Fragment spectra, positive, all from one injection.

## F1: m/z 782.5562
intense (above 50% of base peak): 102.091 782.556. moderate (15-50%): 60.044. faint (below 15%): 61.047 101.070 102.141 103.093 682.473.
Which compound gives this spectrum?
Fragments with one fitting formula: 101.070 C4H9N2O+, 60.044 C2H6NO+. tR 7.2 min.

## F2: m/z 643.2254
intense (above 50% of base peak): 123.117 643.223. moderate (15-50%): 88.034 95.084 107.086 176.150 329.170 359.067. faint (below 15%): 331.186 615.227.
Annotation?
Precursor loses CO to 615.227. Fragments with one fitting formula: 123.117 C9H15+, 107.086 C8H11+. tR 6.7 min.

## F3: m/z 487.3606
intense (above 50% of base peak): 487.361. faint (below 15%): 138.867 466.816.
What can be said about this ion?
Tentative composition C25H52NaO7+. A better scan would help confirm this. tR 6.8 min.

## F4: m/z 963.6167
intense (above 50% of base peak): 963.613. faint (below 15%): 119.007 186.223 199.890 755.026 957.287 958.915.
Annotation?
Tentative composition C52H87N2O14+. tR 6.8 min.

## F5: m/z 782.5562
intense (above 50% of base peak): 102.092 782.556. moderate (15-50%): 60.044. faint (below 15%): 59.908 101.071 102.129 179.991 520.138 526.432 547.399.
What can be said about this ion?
Fragments with one fitting formula: 102.092 C5H12NO+, 101.071 C4H9N2O+, 60.044 C2H6NO+. tR 7.0 min.

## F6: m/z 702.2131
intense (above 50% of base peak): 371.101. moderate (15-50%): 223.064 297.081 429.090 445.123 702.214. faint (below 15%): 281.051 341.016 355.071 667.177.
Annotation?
Reads as siloxane background ion. (p = 0.95). tR 6.5 min.

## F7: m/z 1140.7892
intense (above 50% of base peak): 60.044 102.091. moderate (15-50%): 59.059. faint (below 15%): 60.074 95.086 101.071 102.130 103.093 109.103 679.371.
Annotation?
Fragments with one fitting formula: 101.071 C4H9N2O+, 60.044 C2H6NO+, 59.059 C2H7N2+. tR 7.3 min.

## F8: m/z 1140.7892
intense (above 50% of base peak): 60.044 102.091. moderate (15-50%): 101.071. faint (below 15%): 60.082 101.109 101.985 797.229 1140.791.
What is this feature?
Fragments with one fitting formula: 101.071 C4H9N2O+, 60.044 C2H6NO+. tR 7.3 min.

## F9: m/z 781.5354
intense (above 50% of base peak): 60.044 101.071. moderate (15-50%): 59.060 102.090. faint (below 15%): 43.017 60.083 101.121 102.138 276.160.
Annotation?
Fragments with one fitting formula: 101.071 C4H9N2O+, 60.044 C2H6NO+, 59.060 C2H7N2+, 43.017 C2H3O+. tR 7.2 min.

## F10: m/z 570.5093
intense (above 50% of base peak): 60.044 [C2H6NO+] 262.252 [C18H32N+] 280.264 [C18H34NO+]. moderate (15-50%): 42.032 56.056 57.069 [C4H9+] 69.070 [C5H9+] 72.044 [C3H6NO+] 93.069 [C7H9+] 119.083.
Which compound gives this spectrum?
Tentative composition C34H68NO5+. (p = 0.83). tR 6.8 min.

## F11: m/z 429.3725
intense (above 50% of base peak): 165.090 [C10H13O2+]. moderate (15-50%): 43.054 [C3H7+] 57.070 [C4H9+] 93.070 [C7H9+] 121.102 138.068 [C8H10O2+•] 149.095 [C10H13O+] 176.084 205.121 [C13H17O2+]. faint (below 15%): 70.073.
Which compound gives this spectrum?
Likely formula C29H48O2 ([M+H]+, ion C29H49O2+). (p = 0.72). tR 6.9 min.
Candidates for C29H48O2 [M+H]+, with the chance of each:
Cc1c(C)c2c(c(C)c1O)CCC(C)(C=CCC(C)CCCC(C)CCCC(C)C)O2 0.30
not listed 0.70

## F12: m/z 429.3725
intense (above 50% of base peak): 429.373 [C29H49O2+ (precursor)]. moderate (15-50%): 165.090 [C10H13O2+]. faint (below 15%): 115.125 163.111 [C11H15O+] 173.132 [C13H17+] 189.089 205.161 229.158 [C16H21O+] 247.168 [C16H23O2+] 401.339 [C27H45O2+ (loss of C2H4)].
Which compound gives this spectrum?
Tentative composition C29H49O2+. (p = 0.81). tR 7.1 min.

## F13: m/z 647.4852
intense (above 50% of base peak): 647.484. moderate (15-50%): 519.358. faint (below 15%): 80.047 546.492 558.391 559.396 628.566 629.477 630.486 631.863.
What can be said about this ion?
Tentative composition C37H68NaO7+. Another ion of the same compound would help confirm this. tR 7.0 min.

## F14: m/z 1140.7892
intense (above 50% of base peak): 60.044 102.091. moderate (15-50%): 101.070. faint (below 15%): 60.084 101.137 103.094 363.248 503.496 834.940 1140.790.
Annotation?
Fragments with one fitting formula: 101.070 C4H9N2O+, 60.044 C2H6NO+. tR 7.2 min.

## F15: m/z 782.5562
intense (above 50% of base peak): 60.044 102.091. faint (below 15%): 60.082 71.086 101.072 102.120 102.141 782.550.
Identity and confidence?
Fragments with one fitting formula: 101.072 C4H9N2O+, 60.044 C2H6NO+. tR 7.1 min.

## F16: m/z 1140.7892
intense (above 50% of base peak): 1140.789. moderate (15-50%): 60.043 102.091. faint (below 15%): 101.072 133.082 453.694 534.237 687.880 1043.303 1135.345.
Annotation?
Fragments with one fitting formula: 101.072 C4H9N2O+, 60.043 C2H6NO+. tR 7.0 min.

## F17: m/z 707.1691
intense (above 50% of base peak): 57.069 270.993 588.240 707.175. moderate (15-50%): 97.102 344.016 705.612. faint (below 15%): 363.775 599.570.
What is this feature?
Fragments with one fitting formula: 97.102 C7H13+, 57.069 C4H9+. tR 6.6 min.

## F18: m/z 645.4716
intense (above 50% of base peak): 239.073 240.075 333.200 517.349 [C29H50NaO6+] 645.470 [C37H66NaO7+ (precursor)]. faint (below 15%): 239.115 239.147 [C10H23O6+] 240.110 517.464 [C34H61O3+] 601.121.
What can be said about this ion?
Likely formula C37H66O7 ([M+Na]+, ion C37H66NaO7+). A better scan would help confirm this. (p = 0.84). tR 6.8 min.

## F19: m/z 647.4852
intense (above 50% of base peak): 518.395 519.366 [C29H52NaO6+] 647.484 [C37H68NaO7+ (precursor)]. moderate (15-50%): 369.129 535.398 559.395 [C32H56NaO6+ (loss of C5H12O)] 629.470 [C37H66NaO6+ (loss of H2O)]. faint (below 15%): 518.509 518.564 520.375.
Best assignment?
Tentative composition C37H68NaO7+. Another ion of the same compound would help confirm this. (p = 0.72). tR 7.0 min.

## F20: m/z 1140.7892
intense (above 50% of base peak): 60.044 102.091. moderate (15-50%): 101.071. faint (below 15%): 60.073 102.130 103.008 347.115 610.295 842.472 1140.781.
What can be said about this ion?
Fragments with one fitting formula: 101.071 C4H9N2O+, 60.044 C2H6NO+. tR 7.3 min.

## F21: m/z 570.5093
intense (above 50% of base peak): 55.054 [C4H7+] 60.044 [C2H6NO+] 262.253 [C18H32N+]. moderate (15-50%): 45.033 [C2H5O+] 57.069 [C4H9+] 70.065 [C4H8N+] 95.084 133.101 [C10H13+] 280.265 [C18H34NO+] 298.275 [C18H36NO2+].
Which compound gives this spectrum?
Tentative composition C34H68NO5+. (p = 0.57). tR 6.7 min.

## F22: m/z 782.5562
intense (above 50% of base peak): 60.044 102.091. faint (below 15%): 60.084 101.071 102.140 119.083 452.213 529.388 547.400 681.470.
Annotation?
Fragments with one fitting formula: 101.071 C4H9N2O+, 60.044 C2H6NO+. tR 7.1 min.

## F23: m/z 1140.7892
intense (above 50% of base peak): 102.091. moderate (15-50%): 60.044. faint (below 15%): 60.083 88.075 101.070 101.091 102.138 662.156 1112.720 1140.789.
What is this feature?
Fragments with one fitting formula: 101.070 C4H9N2O+, 60.044 C2H6NO+. tR 7.0 min.

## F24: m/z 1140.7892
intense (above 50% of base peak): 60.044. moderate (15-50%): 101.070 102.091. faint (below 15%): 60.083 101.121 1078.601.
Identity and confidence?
Fragments with one fitting formula: 101.070 C4H9N2O+, 60.044 C2H6NO+. tR 7.3 min.

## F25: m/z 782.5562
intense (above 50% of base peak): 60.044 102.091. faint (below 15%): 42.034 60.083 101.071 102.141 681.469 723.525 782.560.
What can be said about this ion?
Fragments with one fitting formula: 101.071 C4H9N2O+, 60.044 C2H6NO+. tR 7.1 min.

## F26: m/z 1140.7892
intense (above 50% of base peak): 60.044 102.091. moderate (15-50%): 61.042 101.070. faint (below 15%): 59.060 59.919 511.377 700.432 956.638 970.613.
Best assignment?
Fragments with one fitting formula: 101.070 C4H9N2O+, 60.044 C2H6NO+, 59.060 C2H7N2+. tR 7.0 min.

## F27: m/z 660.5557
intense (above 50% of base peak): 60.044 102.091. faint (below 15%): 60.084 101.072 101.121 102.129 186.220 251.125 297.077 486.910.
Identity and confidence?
Fragments with one fitting formula: 101.072 C4H9N2O+, 60.044 C2H6NO+. tR 7.3 min.

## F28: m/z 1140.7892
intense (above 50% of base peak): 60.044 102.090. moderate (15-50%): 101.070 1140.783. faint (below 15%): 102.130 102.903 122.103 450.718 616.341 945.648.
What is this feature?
Fragments with one fitting formula: 101.070 C4H9N2O+, 60.044 C2H6NO+. tR 7.0 min.

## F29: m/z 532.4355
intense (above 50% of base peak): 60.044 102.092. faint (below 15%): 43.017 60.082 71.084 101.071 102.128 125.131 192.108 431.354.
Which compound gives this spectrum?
Fragments with one fitting formula: 102.128 C6H16N+, 101.071 C4H9N2O+, 60.044 C2H6NO+, 43.017 C2H3O+. tR 7.1 min.

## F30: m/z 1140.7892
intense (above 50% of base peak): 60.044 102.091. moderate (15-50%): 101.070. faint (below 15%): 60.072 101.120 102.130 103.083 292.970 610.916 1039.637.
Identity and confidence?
Fragments with one fitting formula: 101.070 C4H9N2O+, 60.044 C2H6NO+. tR 7.0 min.

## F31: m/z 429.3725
intense (above 50% of base peak): 57.070 [C4H9+] 165.091 [C10H13O2+]. moderate (15-50%): 43.018 [C2H3O+] 43.054 [C3H7+] 119.925 139.074 [C8H11O2+] 149.097 159.116 [C12H15+] 162.068 191.107 [C12H15O2+].
Identity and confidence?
Likely formula C29H48O2 ([M+H]+, ion C29H49O2+). (p = 0.84). tR 7.1 min.
Candidates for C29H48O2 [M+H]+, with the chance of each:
C=C(C)CCCC(C)CCCC(C)CCCC1(C)CCc2c(C)c(O)c(C)c(C)c2O1 0.24
not listed 0.76

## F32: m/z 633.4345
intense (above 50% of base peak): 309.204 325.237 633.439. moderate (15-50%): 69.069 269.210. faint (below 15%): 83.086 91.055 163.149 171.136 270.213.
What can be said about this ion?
Fragments with one fitting formula: 163.149 C12H19+, 91.055 C7H7+, 83.086 C6H11+, 69.069 C5H9+. tR 6.5 min.

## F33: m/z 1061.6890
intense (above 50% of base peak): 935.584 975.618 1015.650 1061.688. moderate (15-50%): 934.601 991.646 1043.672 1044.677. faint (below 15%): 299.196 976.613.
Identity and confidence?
Precursor loses H2O to 1043.672, C2H6O to 1015.650. tR 7.2 min.

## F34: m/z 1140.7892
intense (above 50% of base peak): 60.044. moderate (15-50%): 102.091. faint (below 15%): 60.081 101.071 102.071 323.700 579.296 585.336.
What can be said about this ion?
Fragments with one fitting formula: 101.071 C4H9N2O+, 60.044 C2H6NO+. tR 7.2 min.

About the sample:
Organism: Thapsia garganica
Preparation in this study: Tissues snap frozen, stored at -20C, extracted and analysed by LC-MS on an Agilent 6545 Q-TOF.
Data set: Thapsia Chemical Defense
Accession: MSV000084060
